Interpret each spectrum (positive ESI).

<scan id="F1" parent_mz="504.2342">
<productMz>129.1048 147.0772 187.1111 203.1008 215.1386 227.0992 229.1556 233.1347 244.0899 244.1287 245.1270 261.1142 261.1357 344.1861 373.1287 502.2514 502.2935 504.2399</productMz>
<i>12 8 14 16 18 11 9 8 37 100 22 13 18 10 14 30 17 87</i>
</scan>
Formula candidates: C25H34N3O8+ 0.09. tR 1.9 min.

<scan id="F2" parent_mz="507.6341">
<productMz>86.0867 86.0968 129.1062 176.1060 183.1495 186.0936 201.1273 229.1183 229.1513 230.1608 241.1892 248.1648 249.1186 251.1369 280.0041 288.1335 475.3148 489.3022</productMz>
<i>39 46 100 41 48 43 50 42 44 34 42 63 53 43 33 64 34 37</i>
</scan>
Small ions: 86.0968 C5H12N+. Commonly read as 86.0968 (leucine or isoleucine immonium), though other structures fit. tR 4.2 min.

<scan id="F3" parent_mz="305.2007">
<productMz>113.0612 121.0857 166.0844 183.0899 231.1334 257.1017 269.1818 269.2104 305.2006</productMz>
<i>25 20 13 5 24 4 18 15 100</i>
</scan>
Precursor loses 2 H2O to 269.1818. Small ions: 113.0612 C6H9O2+. tR 4.2 min.

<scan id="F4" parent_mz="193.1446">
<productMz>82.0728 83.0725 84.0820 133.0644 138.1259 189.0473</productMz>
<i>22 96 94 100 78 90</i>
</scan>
Formula candidates: C10H17N4+ 0.60. If right, neutral C10H16N4, [M+H]+. Under C10H17N4+: fragment formulas: 138.1259 C9H16N+, 84.0820 C5H10N+. tR 4.7 min.

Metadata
Source: Staphylococcus epidermidis
Mass spectrometer: maXis
Extract: methanol
Medium: Tryptic Soy Broth
Setting: healthy human skin isolate
Material: bacterial culture supernatant extract
Dataset: Staphylococcus healthy skin isolates
MassIVE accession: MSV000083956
